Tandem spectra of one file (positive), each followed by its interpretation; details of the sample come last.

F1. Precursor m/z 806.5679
67.0545:4 69.0702:3 81.0705:4 83.0856:3 86.0966:35[C5H12N+] 146.9817:100[C2H5NaO4P+] 147.9843:3 601.5180:14 602.5225:10 623.5010:53 624.5054:20 625.5061:5 626.5082:3 747.4953:13[C41H73NaO8P+] 748.4963:8
-> Best ion formula, uncertain: C44H82NNaO8P+. Likely class: Glycerophospholipids. It comes off at 21.1 min.

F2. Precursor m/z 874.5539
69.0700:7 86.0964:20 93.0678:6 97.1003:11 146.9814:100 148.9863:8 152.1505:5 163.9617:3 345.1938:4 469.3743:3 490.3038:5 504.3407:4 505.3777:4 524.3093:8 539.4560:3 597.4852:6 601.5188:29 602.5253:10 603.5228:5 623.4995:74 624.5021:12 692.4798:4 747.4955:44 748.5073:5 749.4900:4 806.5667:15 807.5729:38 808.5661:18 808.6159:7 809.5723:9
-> Small ions: 86.0964 C5H12N+, 69.0700 C5H9+. Commonly read as 86.0964 (leucine or isoleucine immonium), though other structures fit. It comes off at 21.1 min.

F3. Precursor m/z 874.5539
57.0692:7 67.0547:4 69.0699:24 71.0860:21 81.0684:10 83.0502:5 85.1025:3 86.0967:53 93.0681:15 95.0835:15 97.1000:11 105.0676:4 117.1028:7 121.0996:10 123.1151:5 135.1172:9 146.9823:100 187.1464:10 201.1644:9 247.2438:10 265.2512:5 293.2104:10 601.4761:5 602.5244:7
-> Small ions: 135.1172 C10H15+, 117.1028 C5H13N2O+, 86.0967 C5H12N+, 71.0860 C5H11+, 69.0699 C5H9+. Commonly read as 86.0967 (leucine or isoleucine immonium), though other structures fit. It comes off at 21.1 min.

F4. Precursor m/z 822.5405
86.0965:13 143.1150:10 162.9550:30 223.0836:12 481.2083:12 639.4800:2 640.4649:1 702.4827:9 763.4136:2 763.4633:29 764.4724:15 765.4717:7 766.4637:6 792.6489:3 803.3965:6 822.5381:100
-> Best ion formula, uncertain: C47H78NNaO7P+. This scan alone may not settle the call. It comes off at 21.2 min.

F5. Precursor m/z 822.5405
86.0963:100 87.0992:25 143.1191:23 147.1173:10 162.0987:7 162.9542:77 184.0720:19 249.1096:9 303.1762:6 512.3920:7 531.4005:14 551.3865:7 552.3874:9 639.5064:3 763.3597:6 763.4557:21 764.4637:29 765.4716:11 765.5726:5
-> Best ion formula, uncertain: C47H78NNaO7P+. This scan alone may not settle the call. It comes off at 21.2 min.

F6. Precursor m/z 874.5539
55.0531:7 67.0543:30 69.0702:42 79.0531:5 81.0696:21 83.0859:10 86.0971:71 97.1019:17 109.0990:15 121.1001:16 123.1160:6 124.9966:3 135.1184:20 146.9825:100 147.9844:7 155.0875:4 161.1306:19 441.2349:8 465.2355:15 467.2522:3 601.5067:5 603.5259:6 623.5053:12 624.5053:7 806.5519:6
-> Small ions: 83.0859 C6H11+, 81.0696 C6H9+, 69.0702 C5H9+, 67.0543 C5H7+. It comes off at 21.2 min.

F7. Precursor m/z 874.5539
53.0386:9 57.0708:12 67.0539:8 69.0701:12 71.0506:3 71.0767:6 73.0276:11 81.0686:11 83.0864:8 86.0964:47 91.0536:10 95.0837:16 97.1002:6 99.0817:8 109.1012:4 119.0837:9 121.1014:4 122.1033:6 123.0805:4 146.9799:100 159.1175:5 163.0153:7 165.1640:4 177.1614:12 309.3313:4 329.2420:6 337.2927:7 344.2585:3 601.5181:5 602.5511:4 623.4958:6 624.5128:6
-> Small ions: 86.0964 C5H12N+, 69.0701 C5H9+, 67.0539 C5H7+, 53.0386 C4H5+. Commonly read as 86.0964 (leucine or isoleucine immonium), though other structures fit. It comes off at 21.2 min.

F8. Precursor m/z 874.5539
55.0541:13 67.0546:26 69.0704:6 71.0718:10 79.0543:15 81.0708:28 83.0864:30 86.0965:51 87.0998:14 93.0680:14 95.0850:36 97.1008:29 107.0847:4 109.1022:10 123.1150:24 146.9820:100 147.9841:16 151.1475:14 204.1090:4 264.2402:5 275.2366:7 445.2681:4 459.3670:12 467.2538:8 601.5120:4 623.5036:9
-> Small ions: 97.1008 C7H13+, 86.0965 C5H12N+, 79.0543 C6H7+, 67.0546 C5H7+, 55.0541 C4H7+. Commonly read as 86.0965 (leucine or isoleucine immonium), though other structures fit. It comes off at 21.2 min.

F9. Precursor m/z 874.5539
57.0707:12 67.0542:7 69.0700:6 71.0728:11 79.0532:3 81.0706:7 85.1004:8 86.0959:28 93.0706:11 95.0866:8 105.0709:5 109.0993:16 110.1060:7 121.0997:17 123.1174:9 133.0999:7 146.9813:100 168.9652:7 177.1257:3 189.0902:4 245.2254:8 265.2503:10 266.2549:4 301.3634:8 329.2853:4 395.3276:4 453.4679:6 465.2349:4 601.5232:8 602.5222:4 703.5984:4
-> Small ions: 69.0700 C5H9+, 67.0542 C5H7+. It comes off at 21.3 min.

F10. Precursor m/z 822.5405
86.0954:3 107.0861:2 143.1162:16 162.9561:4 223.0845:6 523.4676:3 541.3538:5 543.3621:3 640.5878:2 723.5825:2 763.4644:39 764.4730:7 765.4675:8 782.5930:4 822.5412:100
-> Best ion formula, uncertain: C47H78NNaO7P+. This scan alone may not settle the call. It comes off at 21.3 min.

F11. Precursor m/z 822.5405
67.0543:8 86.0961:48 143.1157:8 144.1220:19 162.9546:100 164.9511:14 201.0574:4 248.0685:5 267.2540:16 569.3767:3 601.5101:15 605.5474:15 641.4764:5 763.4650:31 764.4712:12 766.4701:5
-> Best ion formula, uncertain: C47H78NNaO7P+. This scan alone may not settle the call. It comes off at 21.3 min.

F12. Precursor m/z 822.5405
84.0448:19[C4H6NO+] 86.0791:27 86.0973:38[C5H12N+] 87.1017:35 100.1121:17[C6H14N+] 109.0992:79 133.1002:17 143.1163:100 143.1405:3 163.0159:21 309.2559:32
-> Best ion formula, uncertain: C47H78NNaO7P+. This scan alone may not settle the call. It comes off at 21.3 min.

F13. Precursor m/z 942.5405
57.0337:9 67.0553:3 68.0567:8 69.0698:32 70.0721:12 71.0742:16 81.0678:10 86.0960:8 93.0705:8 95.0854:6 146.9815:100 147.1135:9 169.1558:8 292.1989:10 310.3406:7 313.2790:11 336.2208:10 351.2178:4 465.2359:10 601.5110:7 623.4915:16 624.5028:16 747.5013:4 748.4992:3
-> Small ions: 95.0854 C7H11+, 86.0960 C5H12N+, 69.0698 C5H9+, 57.0337 C3H5O+. It comes off at 21.3 min.

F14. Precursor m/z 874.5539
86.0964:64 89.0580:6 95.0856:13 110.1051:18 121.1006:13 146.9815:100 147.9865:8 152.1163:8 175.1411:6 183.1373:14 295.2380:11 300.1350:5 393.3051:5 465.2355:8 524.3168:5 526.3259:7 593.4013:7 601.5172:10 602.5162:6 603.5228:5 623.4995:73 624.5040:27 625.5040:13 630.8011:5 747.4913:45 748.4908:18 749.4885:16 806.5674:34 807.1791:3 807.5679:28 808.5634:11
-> Small ions: 95.0856 C7H11+, 86.0964 C5H12N+. Commonly read as 86.0964 (leucine or isoleucine immonium), though other structures fit. It comes off at 21.3 min.

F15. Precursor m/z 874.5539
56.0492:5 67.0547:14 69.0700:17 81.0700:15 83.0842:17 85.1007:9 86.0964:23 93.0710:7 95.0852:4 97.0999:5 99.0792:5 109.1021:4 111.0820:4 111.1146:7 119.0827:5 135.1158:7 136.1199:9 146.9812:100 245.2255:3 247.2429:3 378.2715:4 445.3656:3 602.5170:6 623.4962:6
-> Small ions: 86.0964 C5H12N+, 81.0700 C6H9+, 69.0700 C5H9+, 67.0547 C5H7+, 56.0492 C3H6N+. Commonly read as 86.0964 (leucine or isoleucine immonium), though other structures fit. It comes off at 21.3 min.

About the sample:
Species: Tolypocladium inflatum
Mass spectrometer: 6545 Q-TOF LC/MS
Preparation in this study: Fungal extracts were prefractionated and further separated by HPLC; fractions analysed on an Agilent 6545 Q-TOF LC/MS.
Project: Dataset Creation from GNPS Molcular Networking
